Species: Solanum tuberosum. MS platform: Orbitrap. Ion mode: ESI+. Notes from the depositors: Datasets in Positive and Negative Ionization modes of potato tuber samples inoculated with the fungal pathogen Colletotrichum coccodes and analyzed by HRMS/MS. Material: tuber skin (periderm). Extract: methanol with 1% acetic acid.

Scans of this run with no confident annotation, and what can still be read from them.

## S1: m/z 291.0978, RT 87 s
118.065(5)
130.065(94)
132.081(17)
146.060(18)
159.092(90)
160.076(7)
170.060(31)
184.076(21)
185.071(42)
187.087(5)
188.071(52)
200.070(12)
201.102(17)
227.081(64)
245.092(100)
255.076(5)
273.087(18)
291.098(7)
[M+H]+ of C14H14N2O5; best candidate, uncertain: Malonyltryptophan, O=C(O)CC(=O)NC(Cc1c[nH]c2ccccc12)C(=O)O. Likely class: Carboxylic acids and derivatives. Estimated probability 0.68.
Candidates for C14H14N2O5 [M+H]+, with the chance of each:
- Malonyltryptophan, O=C(O)CC(=O)NC(Cc1c[nH]c2ccccc12)C(=O)O, p=0.68
- not listed, p=0.32
Peak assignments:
- m/z 118.065 C8H8N+
- m/z 130.065 C9H8N+
- m/z 132.081 C9H10N+
- m/z 146.060 C9H8NO+
- m/z 159.092 C10H11N2+
- m/z 160.076 C10H10NO+
- m/z 170.060 C11H8NO+
- m/z 184.076 C12H10NO+
- m/z 185.071 C11H9N2O+
- m/z 187.087 C11H11N2O+
- m/z 188.071 C11H10NO2+
- m/z 200.070 C12H10NO2+
- m/z 201.102 C12H13N2O+
- m/z 227.081 C13H11N2O2+
- m/z 245.092 C13H13N2O3+
- m/z 255.076 C14H11N2O3+
- m/z 273.087 C14H13N2O4+
- m/z 291.098 C14H15N2O5+ (precursor)

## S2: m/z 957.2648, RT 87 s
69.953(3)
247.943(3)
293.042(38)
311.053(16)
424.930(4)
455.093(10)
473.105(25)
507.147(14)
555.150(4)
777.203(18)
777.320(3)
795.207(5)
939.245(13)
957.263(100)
Best ion formula, uncertain: C43H50NaO23+. This ion alone may not settle the call. Estimated probability 0.58.
Peak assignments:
- m/z 293.042 C15H10NaO5+
- m/z 311.053 C15H12NaO6+
- m/z 424.930 C5H6NaO21+
- m/z 473.105 C21H22NaO11+
- m/z 777.203 C37H38NaO17+
- m/z 957.263 C43H50NaO23+ (precursor)

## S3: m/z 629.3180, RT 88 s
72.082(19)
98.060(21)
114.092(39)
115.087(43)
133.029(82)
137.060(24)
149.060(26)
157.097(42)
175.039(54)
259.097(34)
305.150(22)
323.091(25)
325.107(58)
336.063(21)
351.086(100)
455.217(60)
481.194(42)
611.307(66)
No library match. Tentative formulas, best first: C32H45N4O9+ (score 0.27, explains 100%). Mass differences fit H2O to 611.307. Fragments with one fitting formula: 115.087 C5H11N2O+, 114.092 C6H12NO+, 98.060 C5H8NO+, 72.082 C4H10N+.
